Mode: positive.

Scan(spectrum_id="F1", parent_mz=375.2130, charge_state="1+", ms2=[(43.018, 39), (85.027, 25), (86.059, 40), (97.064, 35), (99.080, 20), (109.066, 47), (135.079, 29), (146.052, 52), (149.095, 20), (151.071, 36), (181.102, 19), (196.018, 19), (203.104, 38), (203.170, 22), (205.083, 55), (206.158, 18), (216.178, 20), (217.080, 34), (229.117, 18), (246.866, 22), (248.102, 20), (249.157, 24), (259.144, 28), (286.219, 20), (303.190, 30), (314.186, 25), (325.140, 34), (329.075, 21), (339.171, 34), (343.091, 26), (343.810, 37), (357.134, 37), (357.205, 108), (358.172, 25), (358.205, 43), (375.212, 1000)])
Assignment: Ion formula probably C20H32NaO5+.

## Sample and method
Organism: Homo sapiens
Acquired on: 6545 Q-TOF LC/MS
Dataset: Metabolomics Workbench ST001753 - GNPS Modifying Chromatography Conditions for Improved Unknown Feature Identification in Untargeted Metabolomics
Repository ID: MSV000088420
